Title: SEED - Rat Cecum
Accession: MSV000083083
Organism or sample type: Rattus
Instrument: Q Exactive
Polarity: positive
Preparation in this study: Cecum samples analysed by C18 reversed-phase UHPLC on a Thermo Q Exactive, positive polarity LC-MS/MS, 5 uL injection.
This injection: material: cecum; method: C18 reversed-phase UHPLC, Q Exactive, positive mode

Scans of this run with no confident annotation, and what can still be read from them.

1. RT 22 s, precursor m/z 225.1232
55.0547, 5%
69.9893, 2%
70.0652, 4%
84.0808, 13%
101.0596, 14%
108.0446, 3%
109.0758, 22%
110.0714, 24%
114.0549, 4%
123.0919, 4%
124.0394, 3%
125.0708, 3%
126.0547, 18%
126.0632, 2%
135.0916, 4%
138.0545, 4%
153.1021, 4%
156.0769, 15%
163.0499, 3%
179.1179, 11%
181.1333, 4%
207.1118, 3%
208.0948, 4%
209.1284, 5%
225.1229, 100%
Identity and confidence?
Ion formula C11H17N2O3+; adduct and structure open. (p = 0.99).
Fragment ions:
  55.0547 C4H7+
  70.0652 C4H8N+
  84.0808 C5H10N+
  101.0596 C5H9O2+
  108.0446 C6H6NO+
  109.0758 C6H9N2+
  114.0549 C5H8NO2+
  123.0919 C7H11N2+
  124.0394 C6H6NO2+
  125.0708 C6H9N2O+
  126.0547 C6H8NO2+ (loss of C5H9NO)
  135.0916 C8H11N2+ (loss of C3H6O3)
  138.0545 C7H8NO2+ (loss of C4H9NO)
  153.1021 C8H13N2O+ (loss of C3H4O2)
  163.0499 C8H7N2O2+ (loss of C3H10O)
  179.1179 C10H15N2O+ (loss of CH2O2)
  181.1333 C10H17N2O+ (loss of CO2)
  207.1118 C11H15N2O2+ (loss of H2O)
  225.1229 precursor

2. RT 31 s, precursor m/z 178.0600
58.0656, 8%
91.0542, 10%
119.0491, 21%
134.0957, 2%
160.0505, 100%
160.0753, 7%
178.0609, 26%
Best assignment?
Neutral losses: H2O to 160.0505. By mass alone: 58.0656 C3H8N+.

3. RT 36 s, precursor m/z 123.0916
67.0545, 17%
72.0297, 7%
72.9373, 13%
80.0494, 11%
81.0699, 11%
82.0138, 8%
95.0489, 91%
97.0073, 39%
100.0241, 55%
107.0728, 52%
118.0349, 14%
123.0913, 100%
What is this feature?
Ion formula probably C7H11N2+.

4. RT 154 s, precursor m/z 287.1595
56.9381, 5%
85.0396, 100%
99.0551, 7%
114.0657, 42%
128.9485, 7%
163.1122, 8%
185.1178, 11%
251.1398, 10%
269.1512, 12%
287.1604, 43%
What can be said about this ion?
C13H23N2O5+; most likely C13H22N2O5 as [M+H]+. No structure assigned. (p = 0.80).
Structure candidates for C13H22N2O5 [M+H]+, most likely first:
  O=C(O)CCCCCCCC(C(=O)O)C1CNC(=O)N1 (in silico) 0.13
  not listed 0.87
Fragment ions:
  85.0396 C3H5N2O+
  99.0551 C4H7N2O+
  163.1122 C11H15O+
  185.1178 C10H17O3+
  251.1398 C13H19N2O3+ (loss of 2 H2O)
  287.1604 precursor

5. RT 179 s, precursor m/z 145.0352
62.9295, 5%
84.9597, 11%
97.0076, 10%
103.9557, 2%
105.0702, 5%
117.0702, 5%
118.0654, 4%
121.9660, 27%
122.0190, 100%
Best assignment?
No confident match or formula.

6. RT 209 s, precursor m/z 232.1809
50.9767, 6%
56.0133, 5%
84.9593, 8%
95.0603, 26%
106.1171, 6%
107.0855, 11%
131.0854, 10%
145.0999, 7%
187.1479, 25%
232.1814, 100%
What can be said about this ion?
Ion formula probably C14H22N3+. Another ion of the same compound would help confirm this.

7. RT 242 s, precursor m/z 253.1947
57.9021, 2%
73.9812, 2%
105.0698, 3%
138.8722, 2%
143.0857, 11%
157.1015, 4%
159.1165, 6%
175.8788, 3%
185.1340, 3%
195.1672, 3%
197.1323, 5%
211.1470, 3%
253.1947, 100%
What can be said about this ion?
Ion formula probably C19H25+. (p = 0.75).
Fragment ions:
  105.0698 C8H9+
  143.0857 C11H11+
  157.1015 C12H13+ (loss of C7H12)
  159.1165 C12H15+ (loss of C7H10)
  197.1323 C15H17+ (loss of C4H8)
  211.1470 C16H19+ (loss of C3H6)
  253.1947 precursor

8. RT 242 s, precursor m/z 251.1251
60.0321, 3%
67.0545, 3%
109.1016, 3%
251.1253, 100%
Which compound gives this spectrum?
Ion formula probably C12H20NaO4+. (p = 0.68).
Structure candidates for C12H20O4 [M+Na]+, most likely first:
  [4-(acetyloxymethyl)cyclohexyl]methyl acetate, CC(=O)OCC1CCC(COC(C)=O)CC1 0.35
  (3-acetyloxy-2,2,4,4-tetramethylcyclobutyl) acetate, CC(=O)OC1C(C)(C)C(OC(C)=O)C1(C)C 0.07
  not listed 0.58
Fragment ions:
  67.0545 C5H7+
  109.1016 C8H13+
  251.1253 precursor

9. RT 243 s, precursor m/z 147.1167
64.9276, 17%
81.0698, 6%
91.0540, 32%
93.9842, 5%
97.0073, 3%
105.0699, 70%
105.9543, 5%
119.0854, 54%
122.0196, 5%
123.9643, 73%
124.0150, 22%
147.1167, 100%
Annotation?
Ion formula probably C11H15+. (p = 0.89).
Fragment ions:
  81.0698 C6H9+ (loss of C5H6)
  91.0540 C7H7+ (loss of C4H8)
  105.0699 C8H9+ (loss of C3H6)
  119.0854 C9H11+ (loss of C2H4)
  147.1167 precursor

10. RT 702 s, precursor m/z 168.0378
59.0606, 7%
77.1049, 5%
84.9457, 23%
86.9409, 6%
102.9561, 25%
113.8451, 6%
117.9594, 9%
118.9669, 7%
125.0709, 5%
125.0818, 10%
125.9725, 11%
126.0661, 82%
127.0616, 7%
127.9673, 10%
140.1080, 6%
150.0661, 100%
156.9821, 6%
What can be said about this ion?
By mass alone: 59.0606 C2H7N2+.
